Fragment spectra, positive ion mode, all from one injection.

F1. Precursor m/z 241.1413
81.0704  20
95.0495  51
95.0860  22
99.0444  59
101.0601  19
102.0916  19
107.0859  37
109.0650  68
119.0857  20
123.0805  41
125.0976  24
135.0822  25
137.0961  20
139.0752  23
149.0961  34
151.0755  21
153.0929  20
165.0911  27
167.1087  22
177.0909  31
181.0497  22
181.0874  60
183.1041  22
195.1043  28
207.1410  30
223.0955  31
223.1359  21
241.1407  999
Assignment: Tentative composition C11H22NaO4+. A better scan would help confirm this. Eluted at 1.7 min.

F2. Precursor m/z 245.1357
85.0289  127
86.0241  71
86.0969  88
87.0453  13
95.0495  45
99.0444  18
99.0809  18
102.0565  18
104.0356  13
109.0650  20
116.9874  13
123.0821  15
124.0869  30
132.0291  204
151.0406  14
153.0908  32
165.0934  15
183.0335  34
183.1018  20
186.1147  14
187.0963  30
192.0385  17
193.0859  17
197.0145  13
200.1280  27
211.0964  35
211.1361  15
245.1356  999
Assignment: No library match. No formula scored well. Low-mass fragments fit 124.0869 C6H10N3+. Eluted at 1.7 min.

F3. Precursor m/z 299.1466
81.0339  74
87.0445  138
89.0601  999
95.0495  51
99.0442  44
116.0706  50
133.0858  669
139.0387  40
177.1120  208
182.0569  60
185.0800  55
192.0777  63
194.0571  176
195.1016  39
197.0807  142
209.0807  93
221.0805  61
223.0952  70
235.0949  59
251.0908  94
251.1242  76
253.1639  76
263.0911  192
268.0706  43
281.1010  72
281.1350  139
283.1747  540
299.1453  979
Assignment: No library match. No formula scored well. Low-mass fragments fit 116.0706 C5H10NO2+, 95.0495 C6H7O+, 89.0601 C4H9O2+, 87.0445 C4H7O2+, 81.0339 C5H5O+. Eluted at 1.7 min.

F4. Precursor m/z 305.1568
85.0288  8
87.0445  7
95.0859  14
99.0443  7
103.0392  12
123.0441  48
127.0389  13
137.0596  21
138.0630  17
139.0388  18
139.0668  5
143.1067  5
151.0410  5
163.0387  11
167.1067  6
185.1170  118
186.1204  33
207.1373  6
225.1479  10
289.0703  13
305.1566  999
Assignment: [M+Na]+ of C12H26O7; best candidate, uncertain: Hexaethylene glycol, OCCOCCOCCOCCOCCOCCO. Another ion of the same compound would help confirm this. Confidence 0.54. Eluted at 1.7 min.
Annotated peaks: 305.1566 = C12H26NaO7+ (precursor); 185.1170 = C10H17O3+ loss of C2H9NaO4; 167.1067 = C10H15O2+ loss of C2H11NaO5; 143.1067 = C8H15O2+ loss of C4H11NaO5; 139.0388 = C7H7O3+ loss of C5H19NaO4; 137.0596 = C8H9O2+ loss of C4H17NaO5; 127.0389 = C6H7O3+ loss of C6H19NaO4; 123.0441 = C7H7O2+ loss of C5H19NaO5; 103.0392 = C4H7O3+; 99.0443 = C5H7O2+; 95.0859 = C7H11+; 87.0445 = C4H7O2+; 85.0288 = C4H5O2+

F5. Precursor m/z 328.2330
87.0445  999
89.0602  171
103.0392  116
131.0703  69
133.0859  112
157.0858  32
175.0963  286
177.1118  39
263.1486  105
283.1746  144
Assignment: Ion C14H34NO7+, likely [M+NH4]+ of C14H30O7; structure open. Likely class: Organooxygen compounds. Confidence 0.77. Eluted at 1.7 min.
Structure candidates for C14H30O7 [M+NH4]+, most likely first: CCOCCOCCOCCOCCOCCOCCO (0.30); 2-[2-[2-[2-(2,2-diethoxyethoxy)ethoxy]ethoxy]ethoxy]ethanol, CCOC(COCCOCCOCCOCCO)OCC (0.03); something else (0.67)
Annotated peaks: 283.1746 = C12H27O7+ loss of C2H7N; 175.0963 = C8H15O4+ loss of C6H19NO3; 131.0703 = C6H11O3+ loss of C8H23NO4; 103.0392 = C4H7O3+; 89.0602 = C4H9O2+; 87.0445 = C4H7O2+

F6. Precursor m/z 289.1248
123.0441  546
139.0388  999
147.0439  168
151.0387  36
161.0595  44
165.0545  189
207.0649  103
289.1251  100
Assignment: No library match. Candidate ion formulas, none certain: C11H22NaO7+ 0.23. Low-mass fragments fit 123.0441 C7H7O2+. Eluted at 1.7 min.

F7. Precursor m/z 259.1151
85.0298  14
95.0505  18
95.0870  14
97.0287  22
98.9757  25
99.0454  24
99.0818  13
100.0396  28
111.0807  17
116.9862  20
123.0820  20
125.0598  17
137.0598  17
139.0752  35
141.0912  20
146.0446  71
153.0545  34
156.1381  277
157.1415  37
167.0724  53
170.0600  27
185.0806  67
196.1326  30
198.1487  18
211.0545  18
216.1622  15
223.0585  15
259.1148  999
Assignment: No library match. No formula scored well. Low-mass fragments fit 100.0396 C4H6NO2+. Eluted at 1.7 min.

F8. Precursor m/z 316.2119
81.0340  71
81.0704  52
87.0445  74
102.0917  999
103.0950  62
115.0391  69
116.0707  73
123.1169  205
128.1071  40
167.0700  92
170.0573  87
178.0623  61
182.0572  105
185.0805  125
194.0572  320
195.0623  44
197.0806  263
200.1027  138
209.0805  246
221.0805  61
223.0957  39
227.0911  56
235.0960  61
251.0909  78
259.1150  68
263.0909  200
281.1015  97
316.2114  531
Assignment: Ion C16H30NO5+, likely [M+H]+ of C16H29NO5; structure open. A better scan would help confirm this. Confidence 0.89. Eluted at 1.8 min.
Structure candidates for C16H29NO5 [M+H]+, most likely first: COC(=O)CCC(=O)OCCN1C(C)(C)CC(O)CC1(C)C (0.40); C=C(CC(=O)OC)OOCCN1C(C)(C)CC(O)CC1(C)C (0.05); COC(=O)CCC(=O)OCCN1C(C)(C)CCC(O)C1(C)C (0.03); something else (0.52)
Annotated peaks: 316.2114 = C16H30NO5+ (precursor); 185.0805 = C9H13O4+ loss of C7H17NO; 167.0700 = C9H11O3+ loss of C7H19NO2; 123.1169 = C9H15+ loss of C7H15NO5; 116.0707 = C5H10NO2+; 115.0391 = C5H7O3+; 102.0917 = C5H12NO+; 87.0445 = C4H7O2+; 81.0704 = C6H9+; 81.0340 = C5H5O+

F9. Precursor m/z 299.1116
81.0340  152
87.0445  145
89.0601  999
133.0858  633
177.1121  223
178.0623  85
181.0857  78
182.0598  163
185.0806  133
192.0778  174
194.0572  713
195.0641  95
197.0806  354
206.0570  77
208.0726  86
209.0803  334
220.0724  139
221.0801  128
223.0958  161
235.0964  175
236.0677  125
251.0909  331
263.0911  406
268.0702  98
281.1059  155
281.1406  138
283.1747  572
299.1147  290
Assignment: Ion C14H19O7+, likely [M+H]+ of C14H18O7; structure open. Confidence 0.81. Eluted at 1.8 min.
Annotated peaks: 299.1147 = C14H19O7+ (precursor); 263.0911 = C14H15O5+ loss of 2 H2O; 251.0909 = C13H15O5+ loss of CH4O2; 236.0677 = C12H12O5+•; 235.0964 = C13H15O4+ loss of CH2O2 + H2O; 223.0958 = C12H15O4+ loss of C2H4O3; 220.0724 = C12H12O4+•; 209.0803 = C11H13O4+ loss of C3H6O3; 197.0806 = C10H13O4+ loss of C4H6O3; 194.0572 = C10H10O4+•; 192.0778 = C11H12O3+•; 185.0806 = C9H13O4+ loss of C5H6O3; 181.0857 = C10H13O3+ loss of C4H6O4; 89.0601 = C4H9O2+; 87.0445 = C4H7O2+; 81.0340 = C5H5O+

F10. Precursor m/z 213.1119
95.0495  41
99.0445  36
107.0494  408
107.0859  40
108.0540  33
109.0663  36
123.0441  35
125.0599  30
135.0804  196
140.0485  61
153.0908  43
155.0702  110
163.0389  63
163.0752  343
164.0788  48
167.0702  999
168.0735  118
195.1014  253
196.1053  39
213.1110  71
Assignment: [M+H]+ of C11H16O4; best candidate, uncertain: 4-(3-hydroxypropyl)-2,6-dimethoxyphenol, COc1cc(CCCO)cc(OC)c1O. Likely class: Phenols. Confidence 0.66. Eluted at 1.8 min.
Structure candidates for C11H16O4 [M+H]+, most likely first: 4-(3-hydroxypropyl)-2,6-dimethoxyphenol, COc1cc(CCCO)cc(OC)c1O (0.66); something else (0.34)
Annotated peaks: 213.1110 = C11H17O4+ (precursor); 195.1014 = C11H15O3+ loss of H2O; 167.0702 = C9H11O3+ loss of C2H6O; 163.0752 = C10H11O2+ loss of CH6O2; 155.0702 = C8H11O3+ loss of C3H6O; 153.0908 = C9H13O2+ loss of C2H4O2; 135.0804 = C9H11O+ loss of C2H6O3; 107.0494 = C7H7O+ loss of C4H10O3; 95.0495 = C6H7O+ loss of C5H10O3

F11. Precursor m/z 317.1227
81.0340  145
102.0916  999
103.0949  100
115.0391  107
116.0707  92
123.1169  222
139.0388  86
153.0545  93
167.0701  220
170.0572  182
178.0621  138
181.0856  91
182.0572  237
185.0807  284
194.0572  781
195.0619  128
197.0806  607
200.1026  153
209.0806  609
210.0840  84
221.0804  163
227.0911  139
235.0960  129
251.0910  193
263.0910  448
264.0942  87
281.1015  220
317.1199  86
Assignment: Ion C14H21O8+, likely [M+H]+ of C14H20O8; structure open. Confidence 0.95. Eluted at 1.8 min.
Annotated peaks: 317.1199 = C14H21O8+ (precursor); 281.1015 = C14H17O6+ loss of 2 H2O; 263.0910 = C14H15O5+ loss of 3 H2O; 251.0910 = C13H15O5+ loss of CH6O3; 235.0960 = C13H15O4+ loss of CH6O4; 227.0911 = C11H15O5+ loss of C3H6O3; 221.0804 = C12H13O4+ loss of C2H8O4; 209.0806 = C11H13O4+ loss of C3H8O4; 197.0806 = C10H13O4+ loss of C4H8O4; 194.0572 = C10H10O4+•; 185.0807 = C9H13O4+ loss of C5H8O4; 182.0572 = C9H10O4+•; 181.0856 = C10H13O3+ loss of C4H8O5; 178.0621 = C10H10O3+•; 170.0572 = C8H10O4+•; 167.0701 = C9H11O3+ loss of C5H10O5; 153.0545 = C8H9O3+ loss of C6H12O5; 139.0388 = C7H7O3+ loss of C7H14O5; 123.1169 = C9H15+ loss of C5H6O8; 115.0391 = C5H7O3+; 81.0340 = C5H5O+

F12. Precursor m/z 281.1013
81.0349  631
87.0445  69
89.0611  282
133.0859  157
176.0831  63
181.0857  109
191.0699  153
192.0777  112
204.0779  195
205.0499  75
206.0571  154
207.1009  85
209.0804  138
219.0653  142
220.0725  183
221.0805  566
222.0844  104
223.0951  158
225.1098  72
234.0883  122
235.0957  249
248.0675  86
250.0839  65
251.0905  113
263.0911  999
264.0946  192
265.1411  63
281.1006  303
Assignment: Ion C14H17O6+, likely [M+H]+ of C14H16O6; structure open. Confidence 0.84. Eluted at 1.8 min.
Annotated peaks: 281.1006 = C14H17O6+ (precursor); 263.0911 = C14H15O5+ loss of H2O; 234.0883 = C13H14O4+•; 221.0805 = C12H13O4+ loss of C2H4O2; 220.0725 = C12H12O4+•; 219.0653 = C12H11O4+ loss of C2H6O2; 209.0804 = C11H13O4+ loss of C3H4O2; 207.1009 = C12H15O3+ loss of C2H2O3; 206.0571 = C11H10O4+•; 205.0499 = C11H9O4+ loss of C3H8O2; 204.0779 = C12H12O3+•; 192.0777 = C11H12O3+•; 191.0699 = C11H11O3+ loss of C3H6O3; 181.0857 = C10H13O3+ loss of C4H4O3; 87.0445 = C4H7O2+ loss of C10H10O4

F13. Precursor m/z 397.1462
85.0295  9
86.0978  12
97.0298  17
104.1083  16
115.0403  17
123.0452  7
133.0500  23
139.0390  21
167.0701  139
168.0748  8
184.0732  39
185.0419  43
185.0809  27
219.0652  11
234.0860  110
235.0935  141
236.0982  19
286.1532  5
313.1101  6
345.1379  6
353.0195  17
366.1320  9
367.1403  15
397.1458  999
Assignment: Ion C17H26NaO9+, likely [M+Na]+ of C17H26O9; structure open. Confidence 0.78. Eluted at 1.8 min.
Structure candidates for C17H26O9 [M+Na]+, most likely first: Dihydrosyringin, COc1cc(CCCO)cc(OC)c1OC1OC(CO)C(O)C(O)C1O (0.25); something else (0.75)
Annotated peaks: 397.1458 = C17H26NaO9+ (precursor); 235.0935 = C11H16NaO4+ loss of C6H10O5; 234.0860 = C11H15NaO4+•; 185.0809 = C9H13O4+; 185.0419 = C6H10NaO5+; 184.0732 = C9H12O4+•; 167.0701 = C9H11O3+; 139.0390 = C7H7O3+; 133.0500 = C5H9O4+; 123.0452 = C7H7O2+; 85.0295 = C4H5O2+

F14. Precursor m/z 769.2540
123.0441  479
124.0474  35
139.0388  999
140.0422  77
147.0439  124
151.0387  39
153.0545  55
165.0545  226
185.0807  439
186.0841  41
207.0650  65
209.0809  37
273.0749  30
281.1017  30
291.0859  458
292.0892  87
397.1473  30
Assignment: Tentative composition C35H45O19+. Confidence 0.67. Eluted at 1.8 min.
Annotated peaks: 291.0859 = C15H15O6+; 207.0650 = C11H11O4+; 185.0807 = C9H13O4+; 165.0545 = C9H9O3+; 153.0545 = C8H9O3+; 147.0439 = C9H7O2+; 139.0388 = C7H7O3+; 123.0441 = C7H7O2+

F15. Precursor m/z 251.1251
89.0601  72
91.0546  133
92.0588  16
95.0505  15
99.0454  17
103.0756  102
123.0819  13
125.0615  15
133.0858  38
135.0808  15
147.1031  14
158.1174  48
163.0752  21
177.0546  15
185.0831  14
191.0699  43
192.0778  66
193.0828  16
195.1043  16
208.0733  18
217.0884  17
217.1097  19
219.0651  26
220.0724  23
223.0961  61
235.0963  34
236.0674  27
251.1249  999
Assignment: Tentative composition C12H20NaO4+. Eluted at 1.8 min.

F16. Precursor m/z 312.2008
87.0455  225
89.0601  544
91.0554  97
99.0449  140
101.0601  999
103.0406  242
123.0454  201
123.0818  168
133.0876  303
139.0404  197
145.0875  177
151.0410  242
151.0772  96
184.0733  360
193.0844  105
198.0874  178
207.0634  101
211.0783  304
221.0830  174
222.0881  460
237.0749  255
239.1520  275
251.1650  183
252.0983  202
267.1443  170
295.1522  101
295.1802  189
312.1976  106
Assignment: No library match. No formula scored well. Neutral losses: C2H7N to 267.1443. Low-mass fragments fit 101.0601 C5H9O2+, 89.0601 C4H9O2+. Eluted at 1.8 min.

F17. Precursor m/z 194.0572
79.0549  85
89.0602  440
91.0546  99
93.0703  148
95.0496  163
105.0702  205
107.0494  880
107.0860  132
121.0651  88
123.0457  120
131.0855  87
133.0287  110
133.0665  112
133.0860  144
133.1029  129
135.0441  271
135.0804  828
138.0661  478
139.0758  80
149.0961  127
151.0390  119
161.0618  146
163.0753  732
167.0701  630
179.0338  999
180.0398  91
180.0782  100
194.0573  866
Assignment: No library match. No formula scored well. Low-mass fragments fit 139.0758 C8H11O2+, 138.0661 C6H8N3O+, 121.0651 C8H9O+, 95.0496 C6H7O+, 91.0546 C7H7+, 89.0602 C4H9O2+, 79.0549 C6H7+. Eluted at 1.8 min.

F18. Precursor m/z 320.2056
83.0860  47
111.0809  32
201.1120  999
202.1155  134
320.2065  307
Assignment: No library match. Candidate ion formulas, none certain: C15H30NO6+ 0.49. Eluted at 1.8 min.

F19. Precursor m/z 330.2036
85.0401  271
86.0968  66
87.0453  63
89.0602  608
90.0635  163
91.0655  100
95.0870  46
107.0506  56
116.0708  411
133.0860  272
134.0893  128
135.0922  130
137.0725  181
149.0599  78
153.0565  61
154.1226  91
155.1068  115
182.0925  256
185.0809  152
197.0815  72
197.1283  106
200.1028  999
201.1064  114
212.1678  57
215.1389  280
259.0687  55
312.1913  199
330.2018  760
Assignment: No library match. No formula scored well. Low-mass fragments fit 155.1068 C9H15O2+, 154.1226 C9H16NO+, 135.0922 C8H11N2+, 116.0708 C5H10NO2+, 89.0602 C4H9O2+, 86.0968 C5H12N+, 85.0401 C3H5N2O+. Eluted at 1.9 min.

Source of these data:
Source given for the study: environmental samples
Instrument: Q Exactive
Preparation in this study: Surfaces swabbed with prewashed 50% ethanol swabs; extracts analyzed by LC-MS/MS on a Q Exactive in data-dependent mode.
Material: surface swab
Extract: 50% ethanol swab
Setting: roommates apartment
Study: MS Human Habitat Group 4
